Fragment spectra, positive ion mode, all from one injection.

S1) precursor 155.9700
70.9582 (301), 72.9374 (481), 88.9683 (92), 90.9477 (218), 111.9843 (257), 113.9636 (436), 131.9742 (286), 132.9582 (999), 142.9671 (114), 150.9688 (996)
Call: Reads as inorganic or metal-containing ion. It comes off at 0.1 min.

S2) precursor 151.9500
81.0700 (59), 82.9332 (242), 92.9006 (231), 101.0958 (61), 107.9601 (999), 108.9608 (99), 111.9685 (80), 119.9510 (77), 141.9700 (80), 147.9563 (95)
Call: Reads as inorganic or metal-containing ion. It comes off at 0.1 min.

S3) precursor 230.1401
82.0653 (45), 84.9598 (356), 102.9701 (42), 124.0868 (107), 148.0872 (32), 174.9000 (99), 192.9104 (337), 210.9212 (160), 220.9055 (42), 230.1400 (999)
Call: Tentative composition C12H16N5+. It comes off at 0.1 min.

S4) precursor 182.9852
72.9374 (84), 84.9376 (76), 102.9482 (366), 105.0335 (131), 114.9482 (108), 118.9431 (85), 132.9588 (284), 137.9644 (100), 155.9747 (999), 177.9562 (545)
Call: Reads as inorganic or metal-containing ion. It comes off at 0.1 min.

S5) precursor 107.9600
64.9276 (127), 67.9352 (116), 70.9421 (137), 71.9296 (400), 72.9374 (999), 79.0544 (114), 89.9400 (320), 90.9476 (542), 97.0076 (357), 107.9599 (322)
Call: Reads as inorganic or metal-containing ion. It comes off at 0.2 min.

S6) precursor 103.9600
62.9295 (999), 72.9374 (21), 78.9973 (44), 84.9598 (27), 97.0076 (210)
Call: Reads as inorganic or metal-containing ion. It comes off at 0.2 min.

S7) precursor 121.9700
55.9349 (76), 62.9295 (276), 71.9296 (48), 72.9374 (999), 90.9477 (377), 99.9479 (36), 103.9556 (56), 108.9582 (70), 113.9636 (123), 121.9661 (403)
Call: Reads as inorganic or metal-containing ion. It comes off at 0.2 min.

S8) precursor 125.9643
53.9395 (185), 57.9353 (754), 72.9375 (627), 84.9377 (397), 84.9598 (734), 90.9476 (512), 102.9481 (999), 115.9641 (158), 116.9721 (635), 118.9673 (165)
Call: Reads as inorganic or metal-containing ion. It comes off at 0.2 min.

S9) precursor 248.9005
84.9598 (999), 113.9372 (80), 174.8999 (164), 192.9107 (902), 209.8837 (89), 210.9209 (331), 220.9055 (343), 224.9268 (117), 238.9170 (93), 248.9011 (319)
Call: Reads as inorganic or metal-containing ion. It comes off at 0.6 min.

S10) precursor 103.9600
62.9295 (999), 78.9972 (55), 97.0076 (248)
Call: Reads as inorganic or metal-containing ion. It comes off at 0.9 min.

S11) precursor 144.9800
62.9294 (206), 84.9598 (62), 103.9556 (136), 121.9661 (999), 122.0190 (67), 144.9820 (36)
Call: Reads as inorganic or metal-containing ion. It comes off at 1.1 min.

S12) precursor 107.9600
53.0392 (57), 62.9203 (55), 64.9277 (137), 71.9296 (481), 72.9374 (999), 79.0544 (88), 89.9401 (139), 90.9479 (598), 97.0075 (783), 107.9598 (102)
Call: Reads as inorganic or metal-containing ion. It comes off at 1.2 min.

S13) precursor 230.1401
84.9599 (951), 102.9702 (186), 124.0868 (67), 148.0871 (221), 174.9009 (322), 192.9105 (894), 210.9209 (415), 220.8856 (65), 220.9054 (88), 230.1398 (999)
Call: Tentative composition C12H16N5+. Much of the strong signal is not assigned to this ion. It comes off at 1.6 min.

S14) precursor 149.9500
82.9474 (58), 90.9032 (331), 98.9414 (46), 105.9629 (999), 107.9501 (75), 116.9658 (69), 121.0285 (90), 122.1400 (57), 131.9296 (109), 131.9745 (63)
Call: Reads as inorganic or metal-containing ion. It comes off at 1.9 min.

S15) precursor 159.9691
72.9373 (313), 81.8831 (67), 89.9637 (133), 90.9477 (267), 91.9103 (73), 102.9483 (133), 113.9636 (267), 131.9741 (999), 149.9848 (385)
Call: Reads as inorganic or metal-containing ion. It comes off at 1.9 min.

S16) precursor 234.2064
57.0706 (49, C4H9+), 58.0655 (58, C3H8N+), 74.0603 (48, C3H8NO+), 78.9308 (41), 80.9404 (43), 88.0752 (47, C4H10NO+), 116.1303 (44), 122.0810 (50, C4H12NO3+), 186.1854 (522, C11H24NO+ loss of CH4O2), 234.2060 (999, C12H28NO3+ precursor)
Call: Tentatively N,N-bis(2-hydroxyethyl)octan-1-amine oxide, CCCCCCCC[N+]([O-])(CCO)CCO (C12H27NO3, [M+H]+). Likely class: Organonitrogen compounds. It comes off at 2.1 min.
Structure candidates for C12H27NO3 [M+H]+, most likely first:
- 50% N,N-bis(2-hydroxyethyl)octan-1-amine oxide, CCCCCCCC[N+]([O-])(CCO)CCO
- 3% CCCCC(CC)C[N+]([O-])(CCO)CCO (in silico)
- 47% other

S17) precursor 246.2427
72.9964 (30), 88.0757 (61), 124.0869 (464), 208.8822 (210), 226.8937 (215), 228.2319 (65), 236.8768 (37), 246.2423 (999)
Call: Tentative composition C14H32NO2+. It comes off at 2.1 min.

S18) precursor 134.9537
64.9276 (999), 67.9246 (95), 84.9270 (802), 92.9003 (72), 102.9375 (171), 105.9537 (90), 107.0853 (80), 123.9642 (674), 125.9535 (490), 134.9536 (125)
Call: Reads as inorganic or metal-containing ion. It comes off at 2.1 min.

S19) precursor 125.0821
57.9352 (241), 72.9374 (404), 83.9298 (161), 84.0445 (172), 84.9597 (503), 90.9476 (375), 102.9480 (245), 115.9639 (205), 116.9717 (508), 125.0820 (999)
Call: No confident match or formula. It comes off at 2.1 min.

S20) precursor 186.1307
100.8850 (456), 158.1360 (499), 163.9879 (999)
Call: Tentative composition C10H20NS+. It comes off at 2.2 min.

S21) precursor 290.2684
51.0016 (40), 73.9042 (51), 115.8992 (57), 228.2311 (439, C14H30NO+ loss of C2H6O2), 242.2469 (76, C15H32NO+ loss of CH4O2), 248.1495 (81), 290.2687 (999, C16H36NO3+ precursor)
Call: Tentative composition C16H36NO3+. It comes off at 2.2 min.
Structure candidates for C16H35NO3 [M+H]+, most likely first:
- 11% N,N-bis(2-hydroxyethyl)dodecan-1-amine oxide, CCCCCCCCCCCC[N+]([O-])(CCO)CCO
- 89% other

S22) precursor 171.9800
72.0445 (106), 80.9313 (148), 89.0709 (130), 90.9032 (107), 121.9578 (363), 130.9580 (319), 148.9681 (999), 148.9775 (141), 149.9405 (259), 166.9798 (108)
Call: Reads as inorganic or metal-containing ion. It comes off at 2.2 min.

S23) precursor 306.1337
55.0548 (74, C4H7+), 69.0062 (41), 69.0703 (45, C5H9+), 83.0855 (265, C6H11+), 167.9935 (999, C7H6NS2+), 288.2915 (52), 306.1341 (294, C17H24NS2+ precursor)
Call: Tentative composition C17H24NS2+. It comes off at 2.2 min.

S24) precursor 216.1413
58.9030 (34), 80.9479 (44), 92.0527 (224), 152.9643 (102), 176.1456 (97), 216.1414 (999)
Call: Likely formula C11H21NOS ([M+H]+, ion C11H22NOS+). It comes off at 2.3 min.

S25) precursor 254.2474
57.0703 (52, C4H9+), 86.0600 (75, C4H8NO+), 95.0854 (18, C7H11+), 100.0755 (257, C5H10NO+), 109.1013 (29, C8H13+), 149.1326 (18), 151.1482 (25, C11H19+), 195.1375 (188), 212.2358 (29), 254.2475 (999, C16H32NO+ precursor)
Call: Likely formula C16H31NO ([M+H]+, ion C16H32NO+). It comes off at 2.3 min.

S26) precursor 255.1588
57.0703 (123, C4H9+), 86.0599 (100), 100.0754 (193), 109.1011 (199, C8H13+), 137.0956 (76, C9H13O+), 139.0750 (127, C8H11O2+), 149.1330 (95, C11H17+), 151.1481 (127, C11H19+), 195.1378 (999, C12H19O2+ loss of C2H4O2), 255.1596 (78, C14H23O4+ precursor)
Call: Likely formula C14H22O4 ([M+H]+, ion C14H23O4+). It comes off at 2.3 min.

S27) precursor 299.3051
94.8940 (32), 113.1548 (35), 126.8474 (28), 268.2629 (999, C17H34NO+ loss of CH5N), 269.2652 (69), 282.2791 (171, C18H36NO+ loss of NH3), 299.3049 (334, C18H39N2O+ precursor)
Call: Tentatively N-[3-(methylamino)propyl]tetradecanamide, CCCCCCCCCCCCCC(=O)NCCCNC or a related isomer (C18H38N2O, [M+H]+). It comes off at 2.4 min.
Structure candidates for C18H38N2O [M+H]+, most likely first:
- 50% N-[3-(methylamino)propyl]tetradecanamide, CCCCCCCCCCCCCC(=O)NCCCNC
- 50% other

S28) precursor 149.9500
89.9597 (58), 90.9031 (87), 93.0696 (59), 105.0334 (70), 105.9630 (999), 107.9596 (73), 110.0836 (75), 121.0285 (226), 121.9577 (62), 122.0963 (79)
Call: Reads as inorganic or metal-containing ion. It comes off at 2.4 min.

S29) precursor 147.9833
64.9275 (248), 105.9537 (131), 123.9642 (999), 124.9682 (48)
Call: Reads as inorganic or metal-containing ion. It comes off at 2.4 min.

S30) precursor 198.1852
57.0703 (25, C4H9+), 74.0967 (125, C4H12N+), 86.0601 (160, C4H8NO+), 91.0542 (260, C7H7+), 99.0439 (45), 148.9773 (39), 198.1851 (999, C12H24NO+ precursor)
Call: Likely formula C12H23NO ([M+H]+, ion C12H24NO+). It comes off at 2.4 min.

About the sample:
Mass spectrometer: Q Exactive
Sample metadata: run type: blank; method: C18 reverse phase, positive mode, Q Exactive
Study: ONR Primary - Stool
Tags: metabolomics, GNPS, Humans, Sleep
